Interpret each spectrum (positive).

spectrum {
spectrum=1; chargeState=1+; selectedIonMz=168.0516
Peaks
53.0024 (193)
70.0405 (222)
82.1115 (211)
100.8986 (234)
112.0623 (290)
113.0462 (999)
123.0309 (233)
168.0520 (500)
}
Ion C5H6N5O2+, likely [M+H]+ of C5H5N5O2; structure open. Retention time: 232 s. CE 35.
Chance of each structure for C5H5N5O2 [M+H]+: Nc1c(=O)ncn2c(=O)[nH][nH]c12, p=26%; 2,8-Dihydroxyadenine, Nc1nc(O)nc2nc(O)[nH]c12, p=14%; 8-Hydroxy-guanine, Nc1nc(=O)c2[nH]c(=O)[nH]c2[nH]1, p=8%; 6-amino-4H-[1,2,4]triazolo[1,5-a]pyrimidine-5,7-dione, NC1C(=O)Nc2ncnn2C1=O, p=7%; none of these, p=45%

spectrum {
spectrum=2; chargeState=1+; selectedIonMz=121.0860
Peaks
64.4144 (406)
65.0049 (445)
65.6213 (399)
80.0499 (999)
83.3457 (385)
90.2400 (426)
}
Best ion formula, uncertain: C5H13O3+. This scan alone may not settle the call. Some main peaks are unassigned, so the spectrum may be mixed. Retention time: 233 s. CE 35.

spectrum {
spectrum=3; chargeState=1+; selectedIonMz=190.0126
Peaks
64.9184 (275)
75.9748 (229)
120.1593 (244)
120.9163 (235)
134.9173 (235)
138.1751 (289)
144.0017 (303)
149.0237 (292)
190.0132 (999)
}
Composition C5H5KN5O+; not identified further. This ion alone may not settle the call. Some main peaks are unassigned, so the spectrum may be mixed. Retention time: 233 s. CE 35.

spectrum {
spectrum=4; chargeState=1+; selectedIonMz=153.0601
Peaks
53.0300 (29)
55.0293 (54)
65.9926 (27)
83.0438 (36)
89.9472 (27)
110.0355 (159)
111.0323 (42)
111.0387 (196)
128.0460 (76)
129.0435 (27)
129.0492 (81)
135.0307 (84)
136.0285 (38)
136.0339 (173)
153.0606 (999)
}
Composition C5H6N5O+; not identified further. What was isolated is the M+1 isotope of that ion. Retention time: 233 s. CE 35.

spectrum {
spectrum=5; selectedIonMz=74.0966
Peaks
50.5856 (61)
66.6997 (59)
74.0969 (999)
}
Best ion formula, uncertain: C4H12N+. This scan alone may not settle the call. Retention time: 234 s. CE 35.

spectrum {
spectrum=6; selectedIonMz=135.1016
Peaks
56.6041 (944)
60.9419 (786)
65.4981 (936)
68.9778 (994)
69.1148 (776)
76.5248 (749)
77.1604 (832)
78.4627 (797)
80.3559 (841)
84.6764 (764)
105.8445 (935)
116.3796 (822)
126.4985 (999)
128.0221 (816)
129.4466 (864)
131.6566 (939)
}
Ion C6H15O3+, likely [M+H]+ of C6H14O3; structure open. Some main peaks are unassigned, so the spectrum may be mixed. Retention time: 234 s. CE 35.

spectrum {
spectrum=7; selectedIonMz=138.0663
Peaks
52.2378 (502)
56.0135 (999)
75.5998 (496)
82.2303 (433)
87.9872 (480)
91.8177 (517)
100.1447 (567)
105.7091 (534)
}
Composition C6H8N3O+; not identified further. This scan alone may not settle the call. Some main peaks are unassigned, so the spectrum may be mixed. Retention time: 234 s. CE 35.

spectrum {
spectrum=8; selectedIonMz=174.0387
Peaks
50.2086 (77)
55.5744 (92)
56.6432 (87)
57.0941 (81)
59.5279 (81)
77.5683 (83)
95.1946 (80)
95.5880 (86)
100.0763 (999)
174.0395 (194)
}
Composition C5H5N5NaO+; not identified further. This ion alone may not settle the call. Some main peaks are unassigned, so the spectrum may be mixed. Retention time: 235 s. CE 35.

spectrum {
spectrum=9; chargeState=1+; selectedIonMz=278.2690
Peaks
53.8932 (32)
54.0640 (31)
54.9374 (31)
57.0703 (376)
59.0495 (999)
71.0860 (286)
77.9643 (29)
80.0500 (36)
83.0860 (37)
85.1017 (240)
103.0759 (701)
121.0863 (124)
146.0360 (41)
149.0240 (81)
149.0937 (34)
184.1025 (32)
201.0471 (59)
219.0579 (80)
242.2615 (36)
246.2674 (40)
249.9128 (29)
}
Fragments: 121.0863 C5H13O3+, 103.0759 C5H11O2+, 85.1017 C6H13+, 71.0860 C5H11+, 59.0495 C3H7O+, 57.0703 C4H9+. [M+NH4]+ of C15H32O3; a weak lead is 1-[2-(2-methoxyethoxy)ethoxy]decane, CCCCCCCCCCOCCOCCOC or something close to it. Class: Organooxygen compounds. Retention time: 236 s. CE 35.
Chance of each structure for C15H32O3 [M+NH4]+: 1-[2-(2-methoxyethoxy)ethoxy]decane, CCCCCCCCCCOCCOCCOC, p=52%; 2-(1-decoxypropan-2-yloxy)ethanol, CCCCCCCCCCOCC(C)OCCO, p=4%; none of these, p=44%

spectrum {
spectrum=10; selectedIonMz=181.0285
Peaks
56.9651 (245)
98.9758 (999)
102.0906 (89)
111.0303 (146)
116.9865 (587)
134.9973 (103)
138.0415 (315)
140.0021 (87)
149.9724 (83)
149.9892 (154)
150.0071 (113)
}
Reads as inorganic or metal-containing ion. Retention time: 236 s. CE 35.

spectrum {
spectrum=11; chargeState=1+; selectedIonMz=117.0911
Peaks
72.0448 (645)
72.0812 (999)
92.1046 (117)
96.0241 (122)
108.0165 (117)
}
Composition C6H13O2+; not identified further. May be an in-source fragment. Some main peaks are unassigned, so the spectrum may be mixed. Retention time: 237 s. CE 35.

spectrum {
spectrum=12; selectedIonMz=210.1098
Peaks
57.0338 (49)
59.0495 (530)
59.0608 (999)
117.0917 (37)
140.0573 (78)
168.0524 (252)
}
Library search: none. No confident formula. Retention time: 238 s. CE 35.

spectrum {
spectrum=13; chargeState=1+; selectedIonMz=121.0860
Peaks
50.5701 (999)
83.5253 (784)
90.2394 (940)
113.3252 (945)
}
Best ion formula, uncertain: C5H13O3+. This scan alone may not settle the call. Some main peaks are unassigned, so the spectrum may be mixed. Retention time: 238 s. CE 35.

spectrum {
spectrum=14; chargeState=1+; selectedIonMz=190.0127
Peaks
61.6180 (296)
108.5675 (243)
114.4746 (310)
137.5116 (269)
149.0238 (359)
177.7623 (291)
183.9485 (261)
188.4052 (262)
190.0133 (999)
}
Composition C5H5KN5O+; not identified further. This ion alone may not settle the call. Some main peaks are unassigned, so the spectrum may be mixed. Retention time: 239 s. CE 35.

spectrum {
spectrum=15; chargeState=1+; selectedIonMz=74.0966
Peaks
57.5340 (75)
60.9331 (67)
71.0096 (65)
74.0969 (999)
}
Best ion formula, uncertain: C4H12N+. This scan alone may not settle the call. Retention time: 239 s. CE 35.

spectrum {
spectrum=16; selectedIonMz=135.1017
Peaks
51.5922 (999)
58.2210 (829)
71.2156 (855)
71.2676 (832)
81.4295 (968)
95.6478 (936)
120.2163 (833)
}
Composition C6H15O3+; not identified further. This scan alone may not settle the call. Some main peaks are unassigned, so the spectrum may be mixed. Retention time: 239 s. CE 35.

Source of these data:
Species: Vibrio cholerae
MS platform: Thermo Fusion Orbitrap
Study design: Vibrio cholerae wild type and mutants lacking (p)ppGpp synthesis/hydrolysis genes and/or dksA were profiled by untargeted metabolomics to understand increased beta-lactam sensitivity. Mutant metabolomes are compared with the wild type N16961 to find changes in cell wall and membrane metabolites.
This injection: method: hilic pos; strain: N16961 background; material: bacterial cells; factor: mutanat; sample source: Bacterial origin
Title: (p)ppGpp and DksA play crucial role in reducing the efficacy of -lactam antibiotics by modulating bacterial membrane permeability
